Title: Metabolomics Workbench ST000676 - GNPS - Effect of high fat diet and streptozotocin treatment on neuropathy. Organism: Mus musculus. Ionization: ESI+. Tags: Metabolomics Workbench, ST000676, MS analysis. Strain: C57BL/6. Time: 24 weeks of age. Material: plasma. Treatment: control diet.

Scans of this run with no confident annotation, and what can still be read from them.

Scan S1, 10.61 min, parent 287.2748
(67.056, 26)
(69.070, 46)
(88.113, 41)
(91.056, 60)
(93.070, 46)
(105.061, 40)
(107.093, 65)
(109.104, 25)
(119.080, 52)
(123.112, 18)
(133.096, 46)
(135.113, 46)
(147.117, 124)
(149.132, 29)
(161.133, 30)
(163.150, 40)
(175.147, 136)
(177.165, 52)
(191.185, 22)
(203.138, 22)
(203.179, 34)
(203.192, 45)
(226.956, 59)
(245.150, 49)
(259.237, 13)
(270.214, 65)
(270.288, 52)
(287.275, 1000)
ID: Tentative composition C21H35+.

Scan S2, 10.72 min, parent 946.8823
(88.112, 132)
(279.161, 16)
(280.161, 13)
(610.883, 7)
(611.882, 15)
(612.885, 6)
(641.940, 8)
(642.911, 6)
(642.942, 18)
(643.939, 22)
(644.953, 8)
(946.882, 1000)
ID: Tentative composition C60H116NO6+.

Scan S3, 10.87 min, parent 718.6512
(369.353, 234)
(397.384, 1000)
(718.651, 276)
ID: [M+NH4]+ of C49H80O2; a weak lead is SE 29:1/20:4, CCC=CCC=CCC=CCC=CCCCCCCC(=O)OC1CCC2(C)C(=CCC3C2CCC2(C)C(C(C)CCC(CC)C(C)C)CCC32)C1 or something close to it. Likely class: Steroids and steroid derivatives.
Structure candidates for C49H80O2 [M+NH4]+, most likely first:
  SE 29:1/20:4, CCC=CCC=CCC=CCC=CCCCCCCC(=O)OC1CCC2(C)C(=CCC3C2CCC2(C)C(C(C)CCC(CC)C(C)C)CCC32)C1: 0.62
  CCCCCC=CC=CC=CC=CCCCCCCCC(=O)OC1CCC2(C)C(=CCC3C2CCC2(C)C(C(C)CCC(C)C(C)C)CCC32)C1: 0.03
  other: 0.35

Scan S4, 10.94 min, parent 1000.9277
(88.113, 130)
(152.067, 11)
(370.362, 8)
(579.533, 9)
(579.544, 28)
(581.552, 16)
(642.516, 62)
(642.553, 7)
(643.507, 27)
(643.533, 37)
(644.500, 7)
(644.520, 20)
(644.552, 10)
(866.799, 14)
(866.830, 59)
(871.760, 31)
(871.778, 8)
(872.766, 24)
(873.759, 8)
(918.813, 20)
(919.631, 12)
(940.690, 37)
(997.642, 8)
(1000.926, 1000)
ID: Tentative composition C64H122NO6+.

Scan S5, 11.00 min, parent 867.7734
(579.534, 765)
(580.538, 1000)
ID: Tentative composition C53H103O8+. This scan alone may not settle the call.

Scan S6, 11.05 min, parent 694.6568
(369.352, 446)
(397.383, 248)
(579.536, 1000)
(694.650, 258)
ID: Tentative composition C47H84NO2+. Likely class: Steroids and steroid derivatives.

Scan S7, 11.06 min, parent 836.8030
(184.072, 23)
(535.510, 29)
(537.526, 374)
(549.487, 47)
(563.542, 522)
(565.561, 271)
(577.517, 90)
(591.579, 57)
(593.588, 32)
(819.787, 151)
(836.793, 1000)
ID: Tentative composition C53H106NO5+. This scan alone may not settle the call.

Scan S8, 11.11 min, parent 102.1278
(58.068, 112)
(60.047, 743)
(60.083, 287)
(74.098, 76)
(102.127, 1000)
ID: Tentative composition C6H16N+. Possibly formed in the source. Some main peaks are unassigned, so the spectrum may be mixed.
